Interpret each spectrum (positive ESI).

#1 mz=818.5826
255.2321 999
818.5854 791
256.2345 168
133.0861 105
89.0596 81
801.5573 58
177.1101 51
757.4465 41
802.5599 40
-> Likely CCCCCCCCCCCCCC(=O)OCCOCCOCCOCCOCCOCCOCCOCCOCCOCCOCCOCCOCCO or a close isomer (C40H80O15, [M+NH4]+). (p = 0.78). RT = 410 s.
Fragment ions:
89.0596 C4H9O2+
133.0861 C6H13O3+
255.2321 C16H31O2+
801.5573 C40H81O15+ loss of NH3
818.5854 C40H84NO15+ precursor
Possible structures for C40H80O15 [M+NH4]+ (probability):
0.78 CCCCCCCCCCCCCC(=O)OCCOCCOCCOCCOCCOCCOCCOCCOCCOCCOCCOCCOCCO
0.22 other

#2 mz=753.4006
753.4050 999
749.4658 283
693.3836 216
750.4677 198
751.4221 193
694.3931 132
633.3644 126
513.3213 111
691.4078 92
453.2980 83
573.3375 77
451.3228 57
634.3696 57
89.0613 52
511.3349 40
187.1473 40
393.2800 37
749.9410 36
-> Neutral losses: C6H12O6 to 573.3375. RT = 402 s

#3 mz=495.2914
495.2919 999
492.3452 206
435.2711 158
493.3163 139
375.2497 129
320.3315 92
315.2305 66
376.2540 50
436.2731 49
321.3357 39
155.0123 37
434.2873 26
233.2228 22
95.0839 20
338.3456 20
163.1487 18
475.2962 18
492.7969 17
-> Tentative composition C25H44NaO8+. A better scan would help confirm this. RT = 400 s

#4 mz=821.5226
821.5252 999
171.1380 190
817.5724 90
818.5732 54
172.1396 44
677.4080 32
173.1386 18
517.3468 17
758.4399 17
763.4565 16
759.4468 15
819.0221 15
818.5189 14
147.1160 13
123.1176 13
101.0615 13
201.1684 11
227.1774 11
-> C40H78NaO15+; most likely C40H78O15 as [M+Na]+. No structure assigned. A better scan would help confirm this. (p = 0.73). RT = 419 s.
Fragment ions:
147.1160 C11H15+
171.1380 C10H19O2+
677.4080 C32H62NaO13+
821.5252 C40H78NaO15+ precursor
Possible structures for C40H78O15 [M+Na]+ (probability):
0.19 CCCCCCCC(=O)OCCOCCOCCOCCOCCOCCOCCOCCOCCOCCOCCOCCOC(=O)CCCCCCC
0.15 CCCCC(CC)C(=O)OCCOCCOCCOCCOCCOCCOCCOCCOCCOCCOCCOCCOC(=O)C(CC)CCCC
0.05 CCCCCCCC(=O)OCCOCCOCCOCCOCCOCCOCCOCCOCCOCCOCCOCCOC(=O)C(CC)CCCC
0.61 other

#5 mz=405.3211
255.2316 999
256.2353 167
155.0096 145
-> Tentatively 2-[2-[2-(2-hydroxyethoxy)ethoxy]ethoxy]ethyl tetradecanoate, CCCCCCCCCCCCCC(=O)OCCOCCOCCOCCO or a related isomer (C22H44O6, [M+H]+). (p = 0.53). RT = 419 s.
Fragment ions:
255.2316 C16H31O2+
Possible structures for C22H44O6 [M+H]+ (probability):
0.53 2-[2-[2-(2-hydroxyethoxy)ethoxy]ethoxy]ethyl tetradecanoate, CCCCCCCCCCCCCC(=O)OCCOCCOCCOCCO
0.47 other

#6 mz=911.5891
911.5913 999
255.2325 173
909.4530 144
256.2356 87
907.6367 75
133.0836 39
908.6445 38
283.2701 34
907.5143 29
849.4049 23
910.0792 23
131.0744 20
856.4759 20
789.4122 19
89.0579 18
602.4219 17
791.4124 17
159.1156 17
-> Tentative composition C62H80NaO4+. Another ion of the same compound would help confirm this. RT = 408 s

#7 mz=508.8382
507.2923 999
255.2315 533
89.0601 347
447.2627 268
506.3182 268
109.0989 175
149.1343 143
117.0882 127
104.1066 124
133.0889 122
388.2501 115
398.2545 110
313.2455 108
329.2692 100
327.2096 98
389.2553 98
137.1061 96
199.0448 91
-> By mass alone: 137.1061 C8H13N2+, 104.1066 C5H14NO+, 89.0601 C4H9O2+. Commonly read as 89.0601 (polyethylene glycol unit), though other structures fit. RT = 405 s

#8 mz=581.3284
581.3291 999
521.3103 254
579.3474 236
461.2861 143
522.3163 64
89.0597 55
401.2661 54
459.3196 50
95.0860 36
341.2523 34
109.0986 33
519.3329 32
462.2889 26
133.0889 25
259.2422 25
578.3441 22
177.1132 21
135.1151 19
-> Tentative composition C29H50NaO10+. (p = 0.57). RT = 402 s.
Fragment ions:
89.0597 C4H9O2+
95.0860 C7H11+
259.2422 C19H31+
401.2661 C23H38NaO4+
521.3103 C29H45O8+ loss of H5NaO2
581.3291 C29H50NaO10+ precursor

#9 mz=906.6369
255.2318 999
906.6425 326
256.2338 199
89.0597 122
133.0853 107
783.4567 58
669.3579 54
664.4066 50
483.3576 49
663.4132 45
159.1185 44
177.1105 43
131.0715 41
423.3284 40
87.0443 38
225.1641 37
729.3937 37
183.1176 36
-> Likely CCCCCCCCCCCCCC(=O)OCCOCCOCCOCCOCCOCCOCCOCCOCCOCCOCCOCCOCCOCCOCCO or a close isomer (C44H88O17, [M+NH4]+). (p = 0.72). RT = 406 s.
Fragment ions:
89.0597 C4H9O2+
133.0853 C6H13O3+
255.2318 C16H31O2+
423.3284 C22H47O7+
663.4132 C30H63O15+
664.4066 C29H62NO15+
906.6425 C44H92NO17+ precursor
Possible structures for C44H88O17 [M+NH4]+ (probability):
0.72 CCCCCCCCCCCCCC(=O)OCCOCCOCCOCCOCCOCCOCCOCCOCCOCCOCCOCCOCCOCCOCCO
0.28 other

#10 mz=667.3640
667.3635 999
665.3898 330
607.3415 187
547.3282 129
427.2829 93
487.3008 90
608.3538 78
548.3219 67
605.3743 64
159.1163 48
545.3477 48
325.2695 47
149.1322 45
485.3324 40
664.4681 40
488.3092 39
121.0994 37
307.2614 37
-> Neutral losses: C2H4O2 to 607.3415, C6H12O6 to 487.3008. By mass alone: 159.1163 C12H15+, 149.1322 C11H17+. RT = 400 s

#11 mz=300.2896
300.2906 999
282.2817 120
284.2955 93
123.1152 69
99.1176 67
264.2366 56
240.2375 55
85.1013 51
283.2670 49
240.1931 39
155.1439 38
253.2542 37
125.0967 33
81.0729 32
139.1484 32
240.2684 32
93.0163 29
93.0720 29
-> Composition C18H38NO2+; not identified further. RT = 403 s

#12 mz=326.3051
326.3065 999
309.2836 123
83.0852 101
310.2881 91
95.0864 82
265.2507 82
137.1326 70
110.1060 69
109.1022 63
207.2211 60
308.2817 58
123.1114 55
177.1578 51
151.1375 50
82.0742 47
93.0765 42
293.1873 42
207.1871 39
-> Composition C20H40NO2+; not identified further. RT = 414 s

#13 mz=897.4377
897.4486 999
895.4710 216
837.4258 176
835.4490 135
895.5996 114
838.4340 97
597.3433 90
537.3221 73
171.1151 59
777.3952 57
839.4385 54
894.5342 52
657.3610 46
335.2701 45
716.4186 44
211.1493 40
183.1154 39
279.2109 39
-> Tentative composition C50H66NaO13+. A better scan would help confirm this. RT = 404 s

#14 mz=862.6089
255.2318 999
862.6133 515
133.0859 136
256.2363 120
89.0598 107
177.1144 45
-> By mass alone: 133.0859 C6H13O3+, 89.0598 C4H9O2+. RT = 409 s

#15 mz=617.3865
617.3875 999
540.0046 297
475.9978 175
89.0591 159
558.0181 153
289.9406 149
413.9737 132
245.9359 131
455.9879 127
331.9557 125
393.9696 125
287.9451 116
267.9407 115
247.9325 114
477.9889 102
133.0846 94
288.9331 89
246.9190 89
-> Tentative composition C30H58NaO11+. A better scan would help confirm this. Some main peaks are unassigned, so the spectrum may be mixed. RT = 407 s

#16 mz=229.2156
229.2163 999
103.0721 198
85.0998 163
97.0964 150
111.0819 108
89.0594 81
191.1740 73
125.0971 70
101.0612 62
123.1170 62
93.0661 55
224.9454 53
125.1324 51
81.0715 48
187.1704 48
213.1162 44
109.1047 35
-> C14H29O2+; most likely C14H28O2 as [M+H]+. No structure assigned. RT = 417 s

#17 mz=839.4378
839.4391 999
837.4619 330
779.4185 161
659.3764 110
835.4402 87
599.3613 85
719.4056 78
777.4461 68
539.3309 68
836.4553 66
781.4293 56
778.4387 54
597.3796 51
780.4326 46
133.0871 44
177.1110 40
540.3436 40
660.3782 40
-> Tentative composition C41H68NaO16+. A better scan would help confirm this. RT = 405 s

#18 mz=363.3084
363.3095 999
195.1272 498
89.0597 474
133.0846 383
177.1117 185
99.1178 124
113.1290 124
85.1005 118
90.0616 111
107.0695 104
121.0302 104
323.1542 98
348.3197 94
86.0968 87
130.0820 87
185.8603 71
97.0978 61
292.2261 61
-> By mass alone: 107.0695 C4H11O3+, 89.0597 C4H9O2+, 86.0968 C5H12N+, 85.1005 C6H13+. Commonly read as 89.0597 (polyethylene glycol unit), 86.0968 (leucine or isoleucine immonium), though other structures fit. RT = 398 s

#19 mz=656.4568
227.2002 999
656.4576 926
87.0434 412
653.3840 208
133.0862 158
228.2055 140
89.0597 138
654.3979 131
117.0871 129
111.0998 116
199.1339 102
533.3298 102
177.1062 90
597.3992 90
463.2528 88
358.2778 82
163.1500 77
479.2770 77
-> Tentative composition C32H66NO12+. (p = 0.53). RT = 405 s.
Fragment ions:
87.0434 C4H7O2+
89.0597 C4H9O2+
133.0862 C6H13O3+
199.1339 C14H17N+•
227.2002 C14H27O2+
656.4576 C32H66NO12+ precursor
Possible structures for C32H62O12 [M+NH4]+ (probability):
0.07 CCCCCCCCCCCC(=O)OCCOCCOCCOCCOCCOCCOCCOCCOCCOC(C)=O
0.03 CCCCCCCCCCCC(=O)OCCOCCOCCOCCOCCOCCOCCOCCOCCC(=O)OC
0.90 other

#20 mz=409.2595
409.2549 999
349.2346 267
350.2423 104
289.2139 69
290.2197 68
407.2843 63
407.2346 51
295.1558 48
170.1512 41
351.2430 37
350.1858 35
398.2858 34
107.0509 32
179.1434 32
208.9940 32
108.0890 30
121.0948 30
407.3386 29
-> Neutral losses: C3H9N to 350.1858. RT = 402 s

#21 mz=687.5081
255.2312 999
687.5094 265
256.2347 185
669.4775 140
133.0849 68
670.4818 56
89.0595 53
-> Tentative composition C35H73O12+. The selected precursor is its M+2 isotope peak. (p = 0.66). RT = 412 s

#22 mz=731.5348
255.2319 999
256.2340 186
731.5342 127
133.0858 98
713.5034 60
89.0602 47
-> Tentative composition C37H77O13+. The selected precursor is its M+2 isotope peak. (p = 0.69). RT = 410 s

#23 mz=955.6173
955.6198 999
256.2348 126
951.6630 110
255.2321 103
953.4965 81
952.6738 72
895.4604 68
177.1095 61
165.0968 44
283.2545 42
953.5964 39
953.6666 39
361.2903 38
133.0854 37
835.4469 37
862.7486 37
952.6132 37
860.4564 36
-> Composition C46H92NaO18+; not identified further. Another ion of the same compound would help confirm this. RT = 406 s

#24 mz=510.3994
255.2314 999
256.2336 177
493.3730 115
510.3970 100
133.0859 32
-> Tentatively CCCCCCCCCCCCCC(=O)OCCOCCOCCOCCOCCOCCO or a related isomer (C26H52O8, [M+NH4]+). (p = 0.60). RT = 418 s.
Fragment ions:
255.2314 C16H31O2+
493.3730 C26H53O8+ loss of NH3
510.3970 C26H56NO8+ precursor
Possible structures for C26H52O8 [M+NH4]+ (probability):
0.60 CCCCCCCCCCCCCC(=O)OCCOCCOCCOCCOCCOCCO
0.40 other

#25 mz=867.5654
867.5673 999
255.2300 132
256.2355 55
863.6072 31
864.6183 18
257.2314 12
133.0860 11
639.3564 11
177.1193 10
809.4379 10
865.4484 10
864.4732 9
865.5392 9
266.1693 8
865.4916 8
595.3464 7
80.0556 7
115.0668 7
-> Likely CCCCCCCCCCCCCC(=O)OCCOCCOCCOCCOCCOCCOCCOCCOCCOCCOCCOCCOCCOCCO or a close isomer (C42H84O16, [M+Na]+). Another ion of the same compound would help confirm this. (p = 0.72). RT = 406 s.
Fragment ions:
133.0860 C6H13O3+
255.2300 C16H31O2+
639.3564 C28H56NaO14+
867.5673 C42H84NaO16+ precursor

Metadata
Organism or sample type: Homo sapiens
MS platform: maXis
Preparation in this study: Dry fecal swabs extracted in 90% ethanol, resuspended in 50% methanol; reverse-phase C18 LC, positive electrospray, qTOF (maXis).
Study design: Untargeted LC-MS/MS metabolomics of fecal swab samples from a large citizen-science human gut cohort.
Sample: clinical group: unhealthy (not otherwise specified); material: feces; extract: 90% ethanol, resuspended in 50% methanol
Title: AmericanGut3K dataset
Tags: Fecal
Accession: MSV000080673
